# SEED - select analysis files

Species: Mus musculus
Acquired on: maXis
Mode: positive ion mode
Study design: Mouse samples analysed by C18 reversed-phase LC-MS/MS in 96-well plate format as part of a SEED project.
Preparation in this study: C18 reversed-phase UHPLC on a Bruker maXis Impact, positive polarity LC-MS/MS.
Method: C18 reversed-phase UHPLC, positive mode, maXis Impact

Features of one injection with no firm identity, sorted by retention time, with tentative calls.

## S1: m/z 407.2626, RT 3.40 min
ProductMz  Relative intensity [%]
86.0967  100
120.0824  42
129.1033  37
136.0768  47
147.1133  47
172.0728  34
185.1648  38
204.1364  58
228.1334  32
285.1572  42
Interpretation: Possibly a dimer of the ion at 204.1364. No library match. Formula: undetermined. Small ions: 120.0824 C8H10N+, 86.0967 C5H12N+. Commonly read as 120.0824 (phenylalanine immonium), 86.0967 (leucine or isoleucine immonium), though other structures fit.

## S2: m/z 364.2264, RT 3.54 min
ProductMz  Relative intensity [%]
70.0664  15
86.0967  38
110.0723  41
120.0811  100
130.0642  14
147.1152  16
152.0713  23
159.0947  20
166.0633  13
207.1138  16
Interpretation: Ion C19H30N3O4+, likely [M+H]+ of C19H29N3O4; structure open. A better scan would help confirm this.
Ranked candidates for C19H29N3O4 [M+H]+: Phe-Val-Val, CC(C)C(NC(=O)C(NC(=O)C(N)Cc1ccccc1)C(C)C)C(=O)O (0.11); Val-Phe-Val, CC(C)C(N)C(=O)NC(Cc1ccccc1)C(=O)NC(C(=O)O)C(C)C (0.04); other (0.85)
Peak assignments: 207.1138 C11H15N2O2+ (C8H15NO2 lost); 152.0713 C8H10NO2+; 120.0811 C8H10N+; 110.0723 C5H8N3+; 86.0967 C5H12N+; 70.0664 C4H8N+

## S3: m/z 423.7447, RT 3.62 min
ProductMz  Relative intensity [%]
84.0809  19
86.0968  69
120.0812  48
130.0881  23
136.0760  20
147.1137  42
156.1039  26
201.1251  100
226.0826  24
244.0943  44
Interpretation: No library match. Formula: undetermined. Small ions: 156.1039 C8H14NO2+, 130.0881 C6H12NO2+, 120.0812 C8H10N+, 86.0968 C5H12N+, 84.0809 C5H10N+. Commonly read as 120.0812 (phenylalanine immonium), 86.0968 (leucine or isoleucine immonium), 84.0809 (lysine or pipecolate immonium), though other structures fit.

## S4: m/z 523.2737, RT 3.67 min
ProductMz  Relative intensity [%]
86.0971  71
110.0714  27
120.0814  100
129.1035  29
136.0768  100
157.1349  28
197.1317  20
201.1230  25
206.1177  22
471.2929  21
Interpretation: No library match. Formula: undetermined. Small ions: 129.1035 C6H13N2O+, 120.0814 C8H10N+, 86.0971 C5H12N+. Commonly read as 120.0814 (phenylalanine immonium), 86.0971 (leucine or isoleucine immonium), though other structures fit.

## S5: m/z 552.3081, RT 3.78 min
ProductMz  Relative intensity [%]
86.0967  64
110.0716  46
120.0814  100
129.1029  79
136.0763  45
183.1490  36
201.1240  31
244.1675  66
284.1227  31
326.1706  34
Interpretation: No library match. Formula: undetermined. Small ions: 120.0814 C8H10N+, 86.0967 C5H12N+. Commonly read as 120.0814 (phenylalanine immonium), 86.0967 (leucine or isoleucine immonium), though other structures fit.

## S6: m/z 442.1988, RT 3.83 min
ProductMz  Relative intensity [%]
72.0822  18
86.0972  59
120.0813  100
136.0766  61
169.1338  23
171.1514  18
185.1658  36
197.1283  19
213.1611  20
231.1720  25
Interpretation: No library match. Tentative formulas, best first: C23H28N3O6+, score 0.18. Small ions: 120.0813 C8H10N+, 86.0972 C5H12N+, 72.0822 C4H10N+. Commonly read as 120.0813 (phenylalanine immonium), 86.0972 (leucine or isoleucine immonium), though other structures fit.

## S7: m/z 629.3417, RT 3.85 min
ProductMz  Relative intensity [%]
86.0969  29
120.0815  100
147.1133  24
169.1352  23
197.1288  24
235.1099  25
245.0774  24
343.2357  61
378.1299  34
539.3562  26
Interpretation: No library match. Formula: undetermined. Small ions: 169.1352 C9H17N2O+, 120.0815 C8H10N+, 86.0969 C5H12N+. Commonly read as 120.0815 (phenylalanine immonium), 86.0969 (leucine or isoleucine immonium), though other structures fit.

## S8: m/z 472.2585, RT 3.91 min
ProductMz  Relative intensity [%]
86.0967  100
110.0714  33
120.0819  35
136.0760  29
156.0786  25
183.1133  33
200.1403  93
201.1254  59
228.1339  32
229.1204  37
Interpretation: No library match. Formula: undetermined. Small ions: 120.0819 C8H10N+, 86.0967 C5H12N+. Commonly read as 120.0819 (phenylalanine immonium), 86.0967 (leucine or isoleucine immonium), though other structures fit.

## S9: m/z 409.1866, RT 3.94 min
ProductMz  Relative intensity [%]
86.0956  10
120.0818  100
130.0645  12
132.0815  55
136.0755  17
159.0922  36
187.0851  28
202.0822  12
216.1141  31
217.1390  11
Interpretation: [M+H]+ of C22H24N4O4; probably NCC(=O)NC(Cc1c[nH]c2ccccc12)C(=O)NC(Cc1ccccc1)C(=O)O or a near isomer.
Ranked candidates for C22H24N4O4 [M+H]+: NCC(=O)NC(Cc1c[nH]c2ccccc12)C(=O)NC(Cc1ccccc1)C(=O)O (0.72); other (0.28)
Peak assignments: 216.1141 C12H14N3O+ (C10H11NO3 lost); 202.0822 C7H12N3O4+; 159.0922 C10H11N2+; 136.0755 C8H10NO+; 132.0815 C9H10N+; 130.0645 C9H8N+; 120.0818 C8H10N+; 86.0956 C5H12N+

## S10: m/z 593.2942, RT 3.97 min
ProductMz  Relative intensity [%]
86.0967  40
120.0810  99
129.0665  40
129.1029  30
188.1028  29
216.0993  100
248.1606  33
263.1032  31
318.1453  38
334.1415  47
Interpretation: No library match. Formula: undetermined. Small ions: 120.0810 C8H10N+, 86.0967 C5H12N+. Commonly read as 120.0810 (phenylalanine immonium), 86.0967 (leucine or isoleucine immonium), though other structures fit.

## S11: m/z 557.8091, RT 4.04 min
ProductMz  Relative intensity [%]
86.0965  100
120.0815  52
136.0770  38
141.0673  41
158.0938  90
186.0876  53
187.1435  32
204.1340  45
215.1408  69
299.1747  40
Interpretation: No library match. Formula: undetermined. Small ions: 136.0770 C8H10NO+, 120.0815 C8H10N+, 86.0965 C5H12N+. Commonly read as 136.0770 (tyrosine immonium), 120.0815 (phenylalanine immonium), 86.0965 (leucine or isoleucine immonium), though other structures fit.

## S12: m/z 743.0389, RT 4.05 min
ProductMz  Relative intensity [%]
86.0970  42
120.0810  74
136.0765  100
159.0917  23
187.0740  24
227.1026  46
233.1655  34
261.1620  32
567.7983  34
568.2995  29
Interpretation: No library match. Formula: undetermined. Small ions: 120.0810 C8H10N+, 86.0970 C5H12N+. Commonly read as 120.0810 (phenylalanine immonium), 86.0970 (leucine or isoleucine immonium), though other structures fit.

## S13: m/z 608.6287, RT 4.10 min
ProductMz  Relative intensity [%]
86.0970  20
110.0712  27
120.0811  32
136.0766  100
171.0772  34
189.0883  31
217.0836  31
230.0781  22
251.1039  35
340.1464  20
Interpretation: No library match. Formula: undetermined. Small ions: 120.0811 C8H10N+, 86.0970 C5H12N+. Commonly read as 120.0811 (phenylalanine immonium), 86.0970 (leucine or isoleucine immonium), though other structures fit.

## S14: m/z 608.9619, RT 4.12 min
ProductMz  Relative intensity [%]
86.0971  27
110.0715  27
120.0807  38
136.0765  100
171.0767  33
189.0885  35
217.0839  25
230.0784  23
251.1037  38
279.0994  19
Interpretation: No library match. Formula: undetermined. Small ions: 86.0971 C5H12N+. Commonly read as 86.0971 (leucine or isoleucine immonium), though other structures fit.

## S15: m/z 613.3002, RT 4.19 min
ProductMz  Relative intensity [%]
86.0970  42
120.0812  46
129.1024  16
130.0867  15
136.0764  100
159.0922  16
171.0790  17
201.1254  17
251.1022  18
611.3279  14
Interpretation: Tentative composition C30H41N6O8+.
Ranked candidates for C30H40N6O8 [M+H]+: CC(C)CC(NC(=O)CNC(=O)C(Cc1ccccc1)NC(=O)C(CC(=O)O)NC(=O)C(N)Cc1ccc(O)cc1)C(N)=O (0.10); other (0.90)
Peak assignments: 201.1254 C9H17N2O3+; 159.0922 C10H11N2+; 136.0764 C8H10NO+; 130.0867 C6H12NO2+; 129.1024 C6H13N2O+; 120.0812 C8H10N+; 86.0970 C5H12N+

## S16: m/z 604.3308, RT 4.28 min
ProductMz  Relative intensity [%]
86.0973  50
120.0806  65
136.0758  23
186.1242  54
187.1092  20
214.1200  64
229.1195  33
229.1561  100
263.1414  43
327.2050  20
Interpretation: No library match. Formula: undetermined. Small ions: 86.0973 C5H12N+. Commonly read as 86.0973 (leucine or isoleucine immonium), though other structures fit.

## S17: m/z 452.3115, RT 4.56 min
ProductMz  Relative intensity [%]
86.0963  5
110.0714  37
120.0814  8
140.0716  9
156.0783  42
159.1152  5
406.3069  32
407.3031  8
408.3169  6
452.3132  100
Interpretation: Tentative composition C24H42N3O5+.
Ranked candidates for C24H41N3O5 [M+H]+: O=C(O)CCCCCCCCCCCCCCCCC(=O)NC(Cc1cnc[nH]1)C(=O)O (in silico) (0.22); other (0.78)
Peak assignments: 452.3132 C24H42N3O5+ (precursor); 406.3069 C23H40N3O3+ (CH2O2 lost); 156.0783 C6H10N3O2+; 140.0716 C7H10NO2+; 120.0814 C8H10N+; 110.0714 C5H8N3+; 86.0963 C5H12N+

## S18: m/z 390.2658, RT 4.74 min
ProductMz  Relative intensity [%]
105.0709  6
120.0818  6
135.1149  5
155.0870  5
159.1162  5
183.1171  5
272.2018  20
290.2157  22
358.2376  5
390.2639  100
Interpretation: Tentative composition C23H36NO4+.
Ranked candidates for C23H35NO4 [M+H]+: CC(C)(C)CCC1CC(C(Cc2ccccc2)NC(=O)OC(C)(C)C)OC1=O (0.10); other (0.90)
Peak assignments: 390.2639 C23H36NO4+ (precursor); 358.2376 C22H32NO3+ (CH4O lost); 272.2018 C18H26NO+ (C5H10O3 lost); 183.1171 C14H15+; 159.1162 C12H15+; 155.0870 C12H11+; 120.0818 C8H10N+; 105.0709 C8H9+

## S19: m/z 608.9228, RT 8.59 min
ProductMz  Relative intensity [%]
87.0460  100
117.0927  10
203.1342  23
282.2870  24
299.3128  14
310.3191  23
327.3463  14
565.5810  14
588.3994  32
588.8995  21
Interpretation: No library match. Formula: undetermined. Small ions: 117.0927 C6H13O2+.

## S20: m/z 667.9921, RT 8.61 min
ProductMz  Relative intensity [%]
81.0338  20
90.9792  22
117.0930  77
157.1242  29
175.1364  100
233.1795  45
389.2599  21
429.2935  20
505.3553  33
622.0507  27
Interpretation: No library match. Formula: undetermined. Small ions: 157.1242 C9H17O2+.

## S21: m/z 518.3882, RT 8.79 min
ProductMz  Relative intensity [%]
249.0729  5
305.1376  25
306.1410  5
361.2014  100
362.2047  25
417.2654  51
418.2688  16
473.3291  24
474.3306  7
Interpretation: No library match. Tentative formulas, best first: C31H52NO5+, score 0.14. Precursor loses C2H7N to 473.3291.

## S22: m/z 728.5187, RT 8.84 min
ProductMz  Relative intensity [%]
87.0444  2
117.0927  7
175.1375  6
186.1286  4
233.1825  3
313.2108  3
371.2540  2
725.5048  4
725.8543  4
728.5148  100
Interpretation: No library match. Formula: undetermined. Small ions: 117.0927 C6H13O2+, 87.0444 C4H7O2+.

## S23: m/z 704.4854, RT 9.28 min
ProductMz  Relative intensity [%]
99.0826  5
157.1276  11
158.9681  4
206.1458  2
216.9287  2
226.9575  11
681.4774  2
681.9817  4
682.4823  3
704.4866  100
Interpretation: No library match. Formula: undetermined.

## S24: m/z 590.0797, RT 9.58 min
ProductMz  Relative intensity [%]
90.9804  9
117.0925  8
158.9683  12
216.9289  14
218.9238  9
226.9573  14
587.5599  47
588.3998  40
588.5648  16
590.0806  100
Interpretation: Reads as inorganic or metal-containing ion.

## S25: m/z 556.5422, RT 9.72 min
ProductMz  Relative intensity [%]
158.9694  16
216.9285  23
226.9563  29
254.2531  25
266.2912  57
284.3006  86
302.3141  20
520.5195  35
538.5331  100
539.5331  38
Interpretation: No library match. Formula: undetermined. Precursor loses H2O to 538.5331, 2 H2O to 520.5195.

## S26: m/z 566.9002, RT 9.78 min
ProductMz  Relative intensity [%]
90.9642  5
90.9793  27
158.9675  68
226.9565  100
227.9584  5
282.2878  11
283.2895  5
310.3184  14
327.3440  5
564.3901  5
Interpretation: Reads as inorganic or metal-containing ion.

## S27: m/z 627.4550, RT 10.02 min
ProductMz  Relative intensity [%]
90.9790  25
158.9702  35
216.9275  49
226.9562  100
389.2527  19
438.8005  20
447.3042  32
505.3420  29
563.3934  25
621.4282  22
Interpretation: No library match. Formula: undetermined.

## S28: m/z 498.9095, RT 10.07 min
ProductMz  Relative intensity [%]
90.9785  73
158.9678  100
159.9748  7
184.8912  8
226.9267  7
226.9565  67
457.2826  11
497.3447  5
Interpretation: Reads as salt cluster ion (C7H3O10F6Na6+).

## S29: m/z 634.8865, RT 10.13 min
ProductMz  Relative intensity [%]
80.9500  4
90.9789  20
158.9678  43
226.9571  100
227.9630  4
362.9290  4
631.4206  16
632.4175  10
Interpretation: Reads as inorganic or metal-containing ion.

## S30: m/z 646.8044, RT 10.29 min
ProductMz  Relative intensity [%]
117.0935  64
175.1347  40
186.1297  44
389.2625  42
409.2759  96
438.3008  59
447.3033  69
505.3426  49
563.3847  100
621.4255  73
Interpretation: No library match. Formula: undetermined.

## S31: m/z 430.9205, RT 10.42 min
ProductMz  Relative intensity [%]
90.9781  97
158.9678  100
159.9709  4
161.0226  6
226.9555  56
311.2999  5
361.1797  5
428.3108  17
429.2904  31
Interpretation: Reads as salt cluster ion (C6H6O12Na7+).

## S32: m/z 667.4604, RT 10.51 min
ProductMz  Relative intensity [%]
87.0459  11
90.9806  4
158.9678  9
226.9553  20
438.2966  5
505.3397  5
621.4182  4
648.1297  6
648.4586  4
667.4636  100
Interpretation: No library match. Formula: undetermined. Precursor loses C2H6O to 621.4182.

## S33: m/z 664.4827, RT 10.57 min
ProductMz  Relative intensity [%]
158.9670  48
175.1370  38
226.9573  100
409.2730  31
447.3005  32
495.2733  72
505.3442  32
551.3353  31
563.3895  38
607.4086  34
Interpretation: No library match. Formula: undetermined.

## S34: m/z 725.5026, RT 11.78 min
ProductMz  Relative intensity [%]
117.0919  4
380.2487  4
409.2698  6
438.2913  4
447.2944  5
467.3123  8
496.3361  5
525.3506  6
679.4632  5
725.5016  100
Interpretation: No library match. Formula: undetermined. Precursor loses C2H6O to 679.4632.
